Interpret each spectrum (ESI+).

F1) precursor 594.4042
112.0763(10) <C6H10NO+>;
255.2099(4);
576.3888(100) <C33H54NO7+ (loss of H2O)>;
577.3925(38);
578.3951(7)
Interpretation: Tentative composition C33H56NO8+. Class: Steroids and steroid derivatives. tR 138 s.

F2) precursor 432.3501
84.0840(3);
112.0761(14) <C6H10NO+>;
113.0786(2);
149.0996(2);
161.1321(6) <C12H17+>;
255.2090(6);
256.2164(2);
273.2216(7) <C19H29O+>;
414.3360(100) <C27H44NO2+ (loss of H2O)>;
415.2926(2);
415.3402(24);
416.3381(4)
Interpretation: Tentative composition C27H46NO3+. Another ion of the same compound would help confirm this. tR 139 s.

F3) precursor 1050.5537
255.2109(3);
295.1115(2);
576.3768(2);
622.0336(2);
1032.3234(3);
1032.3700(3);
1032.5396(100) <C50H82NO21+ (loss of H2O)>;
1033.3542(3);
1033.5387(50);
1034.5527(12);
1035.5608(6);
1050.5499(4) <C50H84NO22+ precursor>
Interpretation: Tentative composition C50H84NO22+. Another ion of the same compound would help confirm this. tR 139 s.

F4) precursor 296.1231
85.0306(8);
159.0252(6);
165.0638(5);
175.0292(6);
175.1004(5);
183.0305(8);
201.0386(6);
207.0562(5);
210.0376(100) <C13H8NS+ from *C1=Nc2ccccc2Sc2ccccc21>;
211.0362(32);
215.9111(6);
221.1078(22) <C15H13N2+ (loss of C2H5NS)>;
222.1114(15);
226.9530(5);
227.0447(8);
227.0692(10);
228.0696(7);
237.1085(7);
247.1283(15);
253.0818(26);
279.0952(9) <C17H15N2S+ (loss of NH3)>;
296.1207(34) <C17H18N3S+ precursor>
Interpretation: Likely c1ccc2c(c1)N=C(N1CCNCC1)c1ccccc1S2 (C17H17N3S, [M+H]+). Class: Benzothiazepines. tR 155 s.
Structure candidates for C17H17N3S [M+H]+, most likely first: c1ccc2c(c1)N=C(N1CCNCC1)c1ccccc1S2 0.88; other 0.12

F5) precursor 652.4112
121.0629(9);
161.0957(7) <C11H13O+>;
165.0939(14);
178.1235(7) <C11H16NO+>;
196.1325(5) <C11H18NO2+>;
255.2110(46) <C19H27+>;
256.2152(13);
435.2769(13);
545.3495(23) <C32H49O7+>;
546.3555(8);
547.3635(5) <C32H51O7+>;
562.0038(5);
574.3732(23) <C33H52NO7+ (loss of C2H6O3)>;
575.3752(12);
592.3832(100) <C33H54NO8+ (loss of C2H4O2)>;
593.3817(38);
594.3885(5);
602.0295(9);
622.0372(7);
634.3964(20) <C35H56NO9+ (loss of H2O)>;
635.3921(6);
652.4031(52) <C35H58NO10+ precursor>
Interpretation: Likely formula C35H57NO10 ([M+H]+, ion C35H58NO10+). tR 156 s.
Structure candidates for C35H57NO10 [M+H]+, most likely first: CC(=O)OC1CC(CO)CNC12OC1CC3C4CCC5CC(OC6OC(CO)C(O)C(O)C6O)CCC5(C)C4CCC3(C)C1C2C (in silico) 0.21; other 0.79

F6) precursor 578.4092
97.0290(1) <C5H5O2+>;
107.0821(1);
114.0915(2) <C6H12NO+>;
124.1140(2);
126.1290(1);
127.1326(1);
133.1049(1);
145.1030(3);
147.1152(2);
159.1140(3);
161.1325(9) <C12H17+>;
162.1364(2);
255.2106(24) <C19H27+>;
256.2179(5) <C19H28+•>;
273.2202(4);
337.1972(1);
339.2191(2);
435.2723(5);
560.3971(9) <C33H54NO6+ (loss of H2O)>;
561.3958(5);
562.3970(1);
578.4041(100) <C33H56NO7+ precursor>
Interpretation: [M+H]+ of C33H55NO7; a weak lead is CC1CCC2(NC1)OC1CC3C4CCC5CC(OC6OC(CO)C(O)C(O)C6O)CCC5(C)C4CCC3(C)C1C2C or something close to it. Class: Steroids and steroid derivatives. This scan alone may not settle the call. tR 159 s.
Structure candidates for C33H55NO7 [M+H]+, most likely first: CC1CCC2(NC1)OC1CC3C4CCC5CC(OC6OC(CO)C(O)C(O)C6O)CCC5(C)C4CCC3(C)C1C2C 0.56; Capsicastrine, CC1CCC(C(C)C2C(O)CC3C4CC=C5CC(OC6OC(CO)C(O)C(O)C6O)CCC5(C)C4CCC32C)NC1 0.06; other 0.38

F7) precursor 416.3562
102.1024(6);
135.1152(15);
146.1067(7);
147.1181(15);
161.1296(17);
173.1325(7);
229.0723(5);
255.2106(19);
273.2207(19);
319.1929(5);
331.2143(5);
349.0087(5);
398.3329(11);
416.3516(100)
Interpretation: The ion is C27H46NO2+. tR 159 s.

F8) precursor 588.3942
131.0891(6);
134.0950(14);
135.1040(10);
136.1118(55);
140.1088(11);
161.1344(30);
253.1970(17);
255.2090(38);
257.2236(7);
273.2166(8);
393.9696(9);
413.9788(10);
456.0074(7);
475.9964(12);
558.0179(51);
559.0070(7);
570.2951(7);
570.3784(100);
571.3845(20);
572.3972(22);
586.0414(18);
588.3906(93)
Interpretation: Losses from the precursor: H2O to 570.3784. Fragments with one fitting formula: 136.1118 C9H14N+. tR 170 s.

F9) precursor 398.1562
133.9689(3);
146.0823(2);
172.0982(7);
210.0370(22) <C13H8NS+ from *C1=Nc2ccccc2Sc2ccccc21>;
211.0442(2);
221.1078(38) <C15H13N2+>;
222.1110(5);
247.1240(7);
253.0794(100) <C15H13N2S+>;
254.0825(17);
255.0756(4) <C14H11N2O3+>;
279.0952(28) <C17H15N2S+>;
280.0993(3);
339.2184(2);
398.1538(9) <C21H24N3O3S+ precursor>
Interpretation: Likely O=C(O)COCCN1CCN(C2=Nc3ccccc3Sc3ccccc32)CC1 (C21H23N3O3S, [M+H]+). Class: Benzothiazepines. tR 176 s.
Structure candidates for C21H23N3O3S [M+H]+, most likely first: O=C(O)COCCN1CCN(C2=Nc3ccccc3Sc3ccccc32)CC1 0.73; other 0.27

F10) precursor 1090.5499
115.0401(4) <C5H7O3+>;
145.0484(11);
149.0961(7) <C10H13O+>;
163.0602(7) <C6H11O5+>;
163.1143(3);
253.1959(19) <C19H25+>;
254.1997(4);
271.2031(7);
295.1061(5);
325.1106(4);
365.2810(5);
383.2932(4);
394.3109(8) <C27H40NO+>;
412.3274(3);
472.3497(3);
574.3698(4);
1030.5193(100) <C50H80NO21+ (loss of C2H4O2)>;
1031.5277(55) <C50H81NO21+•>;
1032.5297(16);
1033.5305(5);
1072.5298(3);
1090.5422(88) <C52H84NO23+ precursor>
Interpretation: Likely formula C52H83NO23 ([M+H]+, ion C52H84NO23+). tR 178 s.
Structure candidates for C52H83NO23 [M+H]+, most likely first: CC(=O)OC1CC(C)CNC12OC1CC3C4CC=C5CC(OC6OC(CO)C(OC7OC(CO)C(O)C(OC8OCC(O)C(O)C8O)C7OC7OC(CO)C(O)C(O)C7O)C(O)C6O)CCC5(C)C4CCC3(C)C1C2C (in silico) 0.20; other 0.80

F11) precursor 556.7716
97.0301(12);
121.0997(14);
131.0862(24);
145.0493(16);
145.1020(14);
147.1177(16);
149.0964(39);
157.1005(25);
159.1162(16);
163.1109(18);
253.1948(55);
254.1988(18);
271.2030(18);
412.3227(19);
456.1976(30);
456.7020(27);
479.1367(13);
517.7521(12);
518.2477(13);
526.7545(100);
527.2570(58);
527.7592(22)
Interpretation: Fragments with one fitting formula: 149.0964 C10H13O+, 147.1177 C11H15+, 145.1020 C11H13+, 131.0862 C10H11+. tR 179 s.

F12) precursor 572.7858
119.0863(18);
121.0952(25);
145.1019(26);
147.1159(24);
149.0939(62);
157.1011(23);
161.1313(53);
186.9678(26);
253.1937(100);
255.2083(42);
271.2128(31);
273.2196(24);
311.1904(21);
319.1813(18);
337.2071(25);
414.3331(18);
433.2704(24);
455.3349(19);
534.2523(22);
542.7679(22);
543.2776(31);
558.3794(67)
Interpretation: Fragments with one fitting formula: 157.1011 C12H13+, 145.1019 C11H13+, 119.0863 C9H11+. tR 180 s.

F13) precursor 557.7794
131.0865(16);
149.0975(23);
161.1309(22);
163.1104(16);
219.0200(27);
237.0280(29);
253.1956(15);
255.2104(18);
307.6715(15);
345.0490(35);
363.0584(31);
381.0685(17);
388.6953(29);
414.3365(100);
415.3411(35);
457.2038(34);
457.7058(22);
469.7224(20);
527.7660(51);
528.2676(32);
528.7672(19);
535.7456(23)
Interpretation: Losses from the precursor: CH2O to 527.7660. tR 182 s.

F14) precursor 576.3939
109.1016(1) <C8H13+>;
114.0915(2) <C6H12NO+>;
121.1010(1) <C9H13+>;
124.1124(1) <C8H14N+>;
126.1283(1) <C8H16N+>;
133.1014(1) <C10H13+>;
143.0856(1) <C11H11+>;
145.1016(1) <C11H13+>;
147.1167(2) <C11H15+>;
157.1017(4) <C12H13+>;
159.1167(1) <C12H15+>;
171.1170(1) <C13H15+>;
197.1331(1) <C15H17+>;
253.1952(13) <C19H25+>;
254.1983(3);
271.2055(3) <C19H27O+>;
396.3253(1) <C27H42NO+>;
433.2586(1) <C25H37O6+>;
558.3788(11) <C33H52NO6+ (loss of H2O)>;
559.3818(4);
560.3847(1);
576.3888(100) <C33H54NO7+ precursor>
Interpretation: [M+H]+ of C33H53NO7; a weak lead is 3beta-{O-glucopyranosyloxy}-22alphaN-spirosol-5-ene, CC1CCC2(NC1)OC1CC3C4CC=C5CC(OC6OC(CO)C(O)C(O)C6O)CCC5(C)C4CCC3(C)C1C2C or something close to it. Class: Steroids and steroid derivatives. tR 183 s.
Structure candidates for C33H53NO7 [M+H]+, most likely first: 3beta-{O-glucopyranosyloxy}-22alphaN-spirosol-5-ene, CC1CCC2(NC1)OC1CC3C4CC=C5CC(OC6OC(CO)C(O)C(O)C6O)CCC5(C)C4CCC3(C)C1C2C 0.57; other 0.43

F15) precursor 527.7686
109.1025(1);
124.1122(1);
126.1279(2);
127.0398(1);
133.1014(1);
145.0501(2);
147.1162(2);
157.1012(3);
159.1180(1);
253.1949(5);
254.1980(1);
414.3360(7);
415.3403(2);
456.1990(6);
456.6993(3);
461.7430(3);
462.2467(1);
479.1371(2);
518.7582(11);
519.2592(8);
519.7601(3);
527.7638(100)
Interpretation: Fragments with one fitting formula: 157.1012 C12H13+, 133.1014 C10H13+, 127.0398 C6H7O3+, 126.1279 C8H16N+, 124.1122 C8H14N+. tR 183 s.

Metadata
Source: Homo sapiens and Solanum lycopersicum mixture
Mass spectrometer: maXis
Preparation in this study: Extraction in 70/30 MeOH/water, Oasis HLB SPE, resuspension with amitriptyline internal standard. UHPLC on Kinetex C18 or C18 polar columns, Maxis II qTOF, positive mode, triplicate injections.
Extract: 70/30 methanol/water, SPE Oasis HLB
Material: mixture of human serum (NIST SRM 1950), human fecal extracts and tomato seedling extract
Serum percent: 75
Dataset: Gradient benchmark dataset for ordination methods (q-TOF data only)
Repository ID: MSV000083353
